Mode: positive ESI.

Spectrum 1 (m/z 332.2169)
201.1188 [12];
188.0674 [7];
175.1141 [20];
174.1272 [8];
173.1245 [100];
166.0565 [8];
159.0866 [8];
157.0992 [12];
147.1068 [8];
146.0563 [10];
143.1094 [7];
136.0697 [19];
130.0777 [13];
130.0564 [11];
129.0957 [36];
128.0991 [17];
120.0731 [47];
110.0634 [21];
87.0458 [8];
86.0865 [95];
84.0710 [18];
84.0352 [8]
Tentative composition C15H30N3O5+. This scan alone may not settle the call. Much of the strong signal is not assigned to this ion. tR 235 s.

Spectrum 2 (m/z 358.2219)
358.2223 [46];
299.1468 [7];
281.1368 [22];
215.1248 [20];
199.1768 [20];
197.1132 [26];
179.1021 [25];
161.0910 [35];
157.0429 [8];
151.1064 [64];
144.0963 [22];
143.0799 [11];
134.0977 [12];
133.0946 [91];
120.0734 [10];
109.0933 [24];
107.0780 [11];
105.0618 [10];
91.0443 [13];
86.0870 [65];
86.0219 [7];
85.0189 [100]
Tentative composition C18H32NO6+. This scan alone may not settle the call. Much of the strong signal is not assigned to this ion. tR 251 s.

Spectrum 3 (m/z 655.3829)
443.2313 [12] "C20H35N4O5S+";
409.2795 [12];
311.2124 [7];
310.2106 [31];
248.1121 [13];
247.1086 [100] "C13H15N2O3+";
245.0744 [8] "C13H13N2OS+";
229.1515 [8];
215.1363 [7];
213.1564 [27];
211.1408 [7] "C6H19N4O4+";
201.1181 [9];
197.1247 [27] "C5H17N4O4+";
185.1602 [18];
173.1237 [6];
169.1289 [27];
159.0865 [7];
136.0698 [7];
129.0959 [11];
120.0732 [18];
102.0476 [6];
86.0873 [16]
Tentative composition C31H55N6O7S+. (p = 0.73). tR 255 s.

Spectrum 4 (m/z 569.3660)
569.3657 [18] "precursor";
494.3342 [9] "C25H44N5O5+";
466.3433 [7];
382.2514 [8];
381.2483 [37] "C19H33N4O4+";
353.2542 [31];
284.1971 [7] "C14H26N3O3+";
269.1671 [21];
268.1639 [100];
240.1681 [14] "C7H22N5O4+";
227.1731 [10];
201.1208 [10];
199.1776 [12];
188.0670 [12] "C6H10N3O4+";
173.1230 [13];
171.1102 [9];
156.0795 [7];
155.0759 [84];
136.0694 [13];
129.0970 [14];
120.0739 [15];
86.0869 [34]
C27H49N6O7+; most likely C27H48N6O7 as [M+H]+. No structure assigned. This scan alone may not settle the call. (p = 0.70). tR 257 s.

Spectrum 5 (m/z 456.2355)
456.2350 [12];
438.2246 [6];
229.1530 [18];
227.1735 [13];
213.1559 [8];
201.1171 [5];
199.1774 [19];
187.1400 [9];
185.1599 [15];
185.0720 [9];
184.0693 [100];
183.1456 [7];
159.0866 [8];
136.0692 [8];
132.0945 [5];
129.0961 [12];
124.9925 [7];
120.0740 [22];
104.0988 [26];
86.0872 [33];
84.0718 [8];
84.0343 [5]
Composition C19H39NO9P+; not identified further. This scan alone may not settle the call. Much of the strong signal is not assigned to this ion. tR 260 s.

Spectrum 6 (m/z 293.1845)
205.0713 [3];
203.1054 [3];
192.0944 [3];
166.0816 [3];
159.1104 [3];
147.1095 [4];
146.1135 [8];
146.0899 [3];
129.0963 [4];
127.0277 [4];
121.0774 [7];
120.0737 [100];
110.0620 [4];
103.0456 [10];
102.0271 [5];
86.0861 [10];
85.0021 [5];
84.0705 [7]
Tentative composition C16H25N2O3+. This scan alone may not settle the call. Much of the strong signal is not assigned to this ion. tR 262 s.

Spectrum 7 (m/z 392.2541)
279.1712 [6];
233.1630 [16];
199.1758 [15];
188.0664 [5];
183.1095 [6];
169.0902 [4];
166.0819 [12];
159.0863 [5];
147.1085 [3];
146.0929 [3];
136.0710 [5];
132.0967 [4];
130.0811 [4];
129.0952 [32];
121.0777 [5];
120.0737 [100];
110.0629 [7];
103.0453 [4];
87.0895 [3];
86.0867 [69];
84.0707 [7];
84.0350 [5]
Composition C21H34N3O4+; not identified further. This scan alone may not settle the call. Much of the strong signal is not assigned to this ion. tR 262 s.

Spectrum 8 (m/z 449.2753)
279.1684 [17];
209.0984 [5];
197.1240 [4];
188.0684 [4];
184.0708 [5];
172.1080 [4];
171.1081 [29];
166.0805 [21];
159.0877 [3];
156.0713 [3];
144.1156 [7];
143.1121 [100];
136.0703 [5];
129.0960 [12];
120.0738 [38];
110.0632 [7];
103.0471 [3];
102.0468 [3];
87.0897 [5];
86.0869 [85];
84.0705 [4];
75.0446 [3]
Tentative composition C23H37N4O5+. This scan alone may not settle the call. Much of the strong signal is not assigned to this ion. tR 264 s.

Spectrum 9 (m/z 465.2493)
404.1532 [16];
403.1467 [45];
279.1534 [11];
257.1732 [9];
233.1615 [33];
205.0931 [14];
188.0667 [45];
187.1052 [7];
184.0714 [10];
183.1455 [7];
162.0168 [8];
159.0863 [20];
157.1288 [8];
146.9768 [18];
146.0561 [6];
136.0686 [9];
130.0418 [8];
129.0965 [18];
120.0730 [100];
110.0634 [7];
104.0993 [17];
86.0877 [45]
Tentative composition C26H33N4O4+. Much of the strong signal is not assigned to this ion. tR 269 s.

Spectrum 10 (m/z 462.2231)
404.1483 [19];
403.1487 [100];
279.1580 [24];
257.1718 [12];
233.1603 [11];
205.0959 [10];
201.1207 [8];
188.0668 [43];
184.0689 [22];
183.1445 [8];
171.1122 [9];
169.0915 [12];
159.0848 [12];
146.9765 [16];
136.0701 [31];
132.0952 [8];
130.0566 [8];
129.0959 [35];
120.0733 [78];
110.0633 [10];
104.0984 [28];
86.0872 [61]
Tentative composition C19H38NNaO8P+. This scan alone may not settle the call. tR 270 s.

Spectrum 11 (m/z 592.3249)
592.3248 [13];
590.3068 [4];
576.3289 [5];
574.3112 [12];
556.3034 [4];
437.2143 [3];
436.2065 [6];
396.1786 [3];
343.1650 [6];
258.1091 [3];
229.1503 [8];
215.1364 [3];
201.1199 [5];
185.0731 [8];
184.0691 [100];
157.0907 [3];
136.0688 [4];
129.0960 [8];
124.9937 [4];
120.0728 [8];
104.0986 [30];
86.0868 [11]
Tentative composition C28H51NO10P+. tR 279 s.

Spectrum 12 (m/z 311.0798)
311.0795 [16] "precursor";
245.1008 [11];
230.0768 [4];
218.0197 [9];
173.0538 [8];
157.0743 [7];
157.0084 [2];
156.0715 [100];
156.0061 [37];
155.0633 [6] "C7H11N2S+";
154.0556 [10];
141.0472 [4];
127.0435 [4];
109.0395 [3];
108.0365 [39];
92.0404 [14]
Likely Sulfadimethoxine, COc1cc(NS(=O)(=O)c2ccc(N)cc2)nc(OC)n1 or a close isomer (C12H14N4O4S, [M+H]+). (p = 0.73). tR 284 s.
Structure candidates for C12H14N4O4S [M+H]+, most likely first: Sulfadimethoxine, COc1cc(NS(=O)(=O)c2ccc(N)cc2)nc(OC)n1 0.24; Sulfadoxine, COc1ncnc(NS(=O)(=O)c2ccc(N)cc2)c1OC 0.11; sulphamoprine, COc1cc(OC)nc(NS(=O)(=O)c2ccc(N)cc2)n1 0.03; not listed 0.62

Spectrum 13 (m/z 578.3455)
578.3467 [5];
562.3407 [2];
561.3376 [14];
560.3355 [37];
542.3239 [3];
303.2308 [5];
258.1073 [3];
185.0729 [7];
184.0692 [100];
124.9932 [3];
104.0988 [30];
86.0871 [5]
Tentative composition C28H53NO9P+. tR 295 s.

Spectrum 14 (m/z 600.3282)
600.3265 [15] "precursor";
543.2593 [6];
542.2577 [30];
541.2540 [100] "C25H43NaO9P+";
523.2404 [3];
479.2196 [4];
418.2647 [11];
417.2598 [35];
361.2299 [2];
184.0691 [5];
146.9756 [4];
120.0718 [2];
104.0988 [25];
86.0863 [5]
C28H52NNaO9P+; most likely C28H52NO9P as [M+Na]+. No structure assigned. (p = 0.82). tR 300 s.

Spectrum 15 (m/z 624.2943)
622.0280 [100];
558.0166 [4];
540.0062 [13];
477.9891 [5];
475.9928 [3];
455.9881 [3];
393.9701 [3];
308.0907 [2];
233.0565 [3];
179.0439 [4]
Tentative composition C30H46N3O9S+. This scan alone may not settle the call. Much of the strong signal is not assigned to this ion. tR 302 s.

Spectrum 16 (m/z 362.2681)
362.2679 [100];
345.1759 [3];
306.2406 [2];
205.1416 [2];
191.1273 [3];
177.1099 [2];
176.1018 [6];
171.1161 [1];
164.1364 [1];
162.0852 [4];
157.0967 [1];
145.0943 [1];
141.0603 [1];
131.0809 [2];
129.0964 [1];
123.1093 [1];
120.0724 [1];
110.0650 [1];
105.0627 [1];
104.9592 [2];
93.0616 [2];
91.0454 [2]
Fragments with one fitting formula: 171.1161 C13H15+, 131.0809 C5H11N2O2+. Formula: undetermined. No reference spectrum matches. tR 309 s.

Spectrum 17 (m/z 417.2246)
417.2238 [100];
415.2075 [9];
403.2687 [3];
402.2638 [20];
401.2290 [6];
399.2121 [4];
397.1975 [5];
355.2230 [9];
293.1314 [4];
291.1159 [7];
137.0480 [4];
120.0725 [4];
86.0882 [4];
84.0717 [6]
Tentative composition C22H34NaO6+. tR 311 s.

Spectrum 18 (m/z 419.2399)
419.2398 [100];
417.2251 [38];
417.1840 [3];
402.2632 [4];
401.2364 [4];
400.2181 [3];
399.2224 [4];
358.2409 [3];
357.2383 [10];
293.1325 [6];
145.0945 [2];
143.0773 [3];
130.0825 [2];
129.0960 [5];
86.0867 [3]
Tentative composition C22H36NaO6+. This scan alone may not settle the call. tR 314 s.

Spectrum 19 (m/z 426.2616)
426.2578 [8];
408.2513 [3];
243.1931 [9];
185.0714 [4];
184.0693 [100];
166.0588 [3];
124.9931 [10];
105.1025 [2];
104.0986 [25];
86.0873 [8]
Tentative composition C19H41NO7P+. tR 315 s.

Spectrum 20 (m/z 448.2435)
448.2422 [5] "precursor";
390.1770 [14];
389.1686 [100] "C16H31NaO7P+";
244.1977 [4];
243.1922 [19];
184.0718 [7];
173.0568 [5];
169.1516 [5];
146.9759 [24];
129.0928 [5];
110.0635 [5];
109.0932 [5];
104.0983 [27];
86.0862 [15]
Probably LPC 11:0, C19H40NO7P, as [M+Na]+. (p = 0.71). tR 316 s.

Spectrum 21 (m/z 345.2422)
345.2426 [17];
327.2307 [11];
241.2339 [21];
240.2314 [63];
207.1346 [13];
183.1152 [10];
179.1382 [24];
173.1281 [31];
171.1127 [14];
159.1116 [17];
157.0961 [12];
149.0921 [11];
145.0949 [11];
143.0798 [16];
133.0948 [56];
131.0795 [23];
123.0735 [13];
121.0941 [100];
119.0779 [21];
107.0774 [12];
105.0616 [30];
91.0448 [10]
Composition C22H33O3+; not identified further. This scan alone may not settle the call. Much of the strong signal is not assigned to this ion. tR 324 s.

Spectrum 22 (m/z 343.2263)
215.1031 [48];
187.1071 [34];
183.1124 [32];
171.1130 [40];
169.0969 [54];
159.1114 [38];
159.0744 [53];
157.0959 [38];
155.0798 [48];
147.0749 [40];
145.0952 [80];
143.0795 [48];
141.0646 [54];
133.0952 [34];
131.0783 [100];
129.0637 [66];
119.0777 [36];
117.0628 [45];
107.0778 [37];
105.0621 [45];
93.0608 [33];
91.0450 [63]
Tentative composition C22H31O3+. This ion alone may not settle the call. Much of the strong signal is not assigned to this ion. tR 328 s.

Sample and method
Sample origin: Kyphosus hawaiiensis
MS platform: maXis
Preparation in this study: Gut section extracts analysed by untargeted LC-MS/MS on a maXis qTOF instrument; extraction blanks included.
Sample: material: gut (foregut or midgut); treatment: wild diet; setting: wild-caught
Dataset: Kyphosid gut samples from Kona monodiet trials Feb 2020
Tags: fish, seaweed, digestion, metabolomics
